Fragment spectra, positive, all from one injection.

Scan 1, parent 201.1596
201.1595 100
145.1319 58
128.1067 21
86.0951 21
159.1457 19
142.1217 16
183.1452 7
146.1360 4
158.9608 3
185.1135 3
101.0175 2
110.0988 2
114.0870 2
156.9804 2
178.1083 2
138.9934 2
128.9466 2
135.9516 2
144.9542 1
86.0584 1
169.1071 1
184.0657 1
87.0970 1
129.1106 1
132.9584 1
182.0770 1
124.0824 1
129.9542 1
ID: Composition C10H21N2O2+; not identified further. A better scan would help confirm this. Elutes at 2.0 min.

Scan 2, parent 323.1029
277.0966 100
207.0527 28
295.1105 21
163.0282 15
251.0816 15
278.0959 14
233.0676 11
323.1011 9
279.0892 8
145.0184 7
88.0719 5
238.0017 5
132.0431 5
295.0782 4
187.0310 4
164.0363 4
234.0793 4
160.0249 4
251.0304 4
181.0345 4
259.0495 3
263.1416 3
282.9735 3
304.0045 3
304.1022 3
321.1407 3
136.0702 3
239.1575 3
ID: Likely metal adduct ion. (p = 0.51). Elutes at 1.9 min.

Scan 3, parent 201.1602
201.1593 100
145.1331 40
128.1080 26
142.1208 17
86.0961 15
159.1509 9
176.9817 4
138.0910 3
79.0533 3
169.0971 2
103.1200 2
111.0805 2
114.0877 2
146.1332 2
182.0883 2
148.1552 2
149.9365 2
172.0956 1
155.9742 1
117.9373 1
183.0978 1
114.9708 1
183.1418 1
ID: C10H21N2O2+; most likely C10H20N2O2 as [M+H]+. No structure assigned. A better scan would help confirm this. (p = 0.85). Elutes at 2.0 min.
Structure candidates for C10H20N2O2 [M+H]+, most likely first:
- CCC(=O)NCCCCCNC(C)=O (in silico) 11%
- none of these 89%
Assigned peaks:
- m/z 201.1593 C10H21N2O2+ precursor
- m/z 145.1331 C7H17N2O+ loss of C3H4O
- m/z 138.0910 C8H12NO+ loss of C2H9NO
- m/z 111.0805 C7H11O+ loss of C3H10N2O
- m/z 86.0961 C5H12N+
- m/z 79.0533 C6H7+

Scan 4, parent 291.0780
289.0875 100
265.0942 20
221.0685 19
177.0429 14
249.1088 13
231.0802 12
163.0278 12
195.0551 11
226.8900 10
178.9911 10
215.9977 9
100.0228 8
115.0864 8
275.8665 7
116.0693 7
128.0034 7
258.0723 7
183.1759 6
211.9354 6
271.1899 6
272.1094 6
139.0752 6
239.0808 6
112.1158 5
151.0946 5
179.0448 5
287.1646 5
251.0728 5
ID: Small ions: 139.0752 C8H11O2+. Elutes at 1.8 min.

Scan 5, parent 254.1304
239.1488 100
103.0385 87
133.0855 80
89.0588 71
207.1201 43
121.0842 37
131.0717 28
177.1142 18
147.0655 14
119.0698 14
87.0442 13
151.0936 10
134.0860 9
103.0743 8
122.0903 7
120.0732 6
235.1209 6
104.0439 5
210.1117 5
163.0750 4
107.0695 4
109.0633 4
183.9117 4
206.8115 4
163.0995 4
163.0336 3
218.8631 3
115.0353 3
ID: Unassigned. Elutes at 1.9 min.

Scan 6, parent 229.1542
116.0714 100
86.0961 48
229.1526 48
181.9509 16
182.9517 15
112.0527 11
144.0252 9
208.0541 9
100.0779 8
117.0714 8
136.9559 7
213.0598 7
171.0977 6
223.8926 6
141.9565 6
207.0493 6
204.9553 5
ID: Composition C11H21N2O3+; not identified further. A better scan would help confirm this. Elutes at 1.7 min.

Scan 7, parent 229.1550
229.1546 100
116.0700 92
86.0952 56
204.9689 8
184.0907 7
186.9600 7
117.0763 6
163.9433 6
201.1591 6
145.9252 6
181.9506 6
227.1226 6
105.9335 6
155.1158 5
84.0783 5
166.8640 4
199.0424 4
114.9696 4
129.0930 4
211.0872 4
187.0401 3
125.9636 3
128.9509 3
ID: C11H21N2O3+; most likely C11H20N2O3 as [M+H]+. No structure assigned. Class: Carboxylic acids and derivatives. A better scan would help confirm this. (p = 0.92). Elutes at 1.7 min.
Structure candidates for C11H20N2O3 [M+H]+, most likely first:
- Leucylproline, CC(C)CC(N)C(=O)N1CCCC1C(=O)O 32%
- H-Ile-Pro-OH, CCC(C)C(N)C(=O)N1CCCC1C(=O)O 13%
- none of these 55%
Assigned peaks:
- m/z 229.1546 C11H21N2O3+ precursor
- m/z 201.1591 C10H21N2O2+ loss of CO
- m/z 116.0700 C5H10NO2+
- m/z 86.0952 C5H12N+

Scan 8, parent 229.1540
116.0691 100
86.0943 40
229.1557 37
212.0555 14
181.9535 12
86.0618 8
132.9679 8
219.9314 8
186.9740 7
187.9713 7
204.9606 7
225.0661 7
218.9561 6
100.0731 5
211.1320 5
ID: Composition C11H21N2O3+; not identified further. A better scan would help confirm this. Elutes at 1.6 min.

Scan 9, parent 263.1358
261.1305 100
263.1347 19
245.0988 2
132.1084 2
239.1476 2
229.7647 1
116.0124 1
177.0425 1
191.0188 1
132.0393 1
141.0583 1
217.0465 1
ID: Ion formula probably C12H20N2NaO3+. Another ion of the same compound would help confirm this. Elutes at 1.8 min.

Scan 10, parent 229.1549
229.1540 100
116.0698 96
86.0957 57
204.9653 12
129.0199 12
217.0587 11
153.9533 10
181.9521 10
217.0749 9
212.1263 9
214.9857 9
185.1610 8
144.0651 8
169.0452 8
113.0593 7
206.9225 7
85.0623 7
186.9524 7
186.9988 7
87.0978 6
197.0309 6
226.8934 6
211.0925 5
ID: C11H21N2O3+; most likely C11H20N2O3 as [M+H]+. No structure assigned. Class: Carboxylic acids and derivatives. A better scan would help confirm this. (p = 0.93). Elutes at 1.7 min.
Structure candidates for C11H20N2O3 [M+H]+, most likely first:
- H-Ile-Pro-OH, CCC(C)C(N)C(=O)N1CCCC1C(=O)O 9%
- Leucylproline, CC(C)CC(N)C(=O)N1CCCC1C(=O)O 7%
- none of these 84%
Assigned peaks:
- m/z 229.1540 C11H21N2O3+ precursor
- m/z 144.0651 C6H10NO3+ loss of C5H11N
- m/z 116.0698 C5H10NO2+
- m/z 113.0593 C6H9O2+
- m/z 86.0957 C5H12N+

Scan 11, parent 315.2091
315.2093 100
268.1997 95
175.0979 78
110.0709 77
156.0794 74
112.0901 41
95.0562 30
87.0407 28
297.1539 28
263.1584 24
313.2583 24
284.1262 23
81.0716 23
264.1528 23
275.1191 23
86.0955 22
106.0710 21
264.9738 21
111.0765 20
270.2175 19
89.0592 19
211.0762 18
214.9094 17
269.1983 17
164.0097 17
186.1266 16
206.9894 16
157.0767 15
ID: Small ions: 110.0709 C5H8N3+, 89.0592 C4H9O2+, 86.0955 C5H12N+. Often a marker: 110.0709 (histidine immonium), 89.0592 (polyethylene glycol unit), 86.0955 (leucine or isoleucine immonium); isomers are possible. Elutes at 2.1 min.

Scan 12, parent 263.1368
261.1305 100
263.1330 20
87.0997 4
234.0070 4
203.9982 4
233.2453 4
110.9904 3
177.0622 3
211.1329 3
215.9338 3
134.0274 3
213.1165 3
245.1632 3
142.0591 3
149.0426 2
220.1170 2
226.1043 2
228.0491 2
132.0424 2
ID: Ion formula probably C12H20N2NaO3+. Another ion of the same compound would help confirm this. Elutes at 1.8 min.

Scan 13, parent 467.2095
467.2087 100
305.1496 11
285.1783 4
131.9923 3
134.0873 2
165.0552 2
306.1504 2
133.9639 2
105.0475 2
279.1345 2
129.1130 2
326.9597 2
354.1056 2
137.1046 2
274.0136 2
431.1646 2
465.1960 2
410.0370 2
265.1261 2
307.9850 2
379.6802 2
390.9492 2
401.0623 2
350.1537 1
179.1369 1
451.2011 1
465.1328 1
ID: Composition C18H36NaO12+; not identified further. Another ion of the same compound would help confirm this. Elutes at 2.1 min.

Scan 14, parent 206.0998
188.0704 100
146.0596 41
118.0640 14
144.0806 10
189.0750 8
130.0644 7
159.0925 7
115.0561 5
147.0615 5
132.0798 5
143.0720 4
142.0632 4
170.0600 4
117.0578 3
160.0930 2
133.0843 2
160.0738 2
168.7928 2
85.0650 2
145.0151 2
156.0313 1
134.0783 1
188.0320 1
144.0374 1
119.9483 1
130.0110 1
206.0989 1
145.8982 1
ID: Small ions: 144.0806 C10H10N+, 130.0644 C9H8N+. Elutes at 1.5 min.

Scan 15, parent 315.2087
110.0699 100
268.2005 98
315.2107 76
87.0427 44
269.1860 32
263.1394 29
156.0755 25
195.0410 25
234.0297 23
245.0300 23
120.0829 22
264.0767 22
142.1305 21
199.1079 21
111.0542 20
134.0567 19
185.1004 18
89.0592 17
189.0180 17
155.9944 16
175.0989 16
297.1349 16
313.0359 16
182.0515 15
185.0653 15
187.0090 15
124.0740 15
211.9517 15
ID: Small ions: 89.0592 C4H9O2+. Often a marker: 89.0592 (polyethylene glycol unit); isomers are possible. Elutes at 2.0 min.

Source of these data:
Sample origin: Homo sapiens
Instrument: maXis impact HD
Method: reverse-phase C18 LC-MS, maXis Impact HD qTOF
Extract: 90% ethanol-water
Material: stool (fecal swab)
Data set: American Gut Phase 1 - Metabolomics
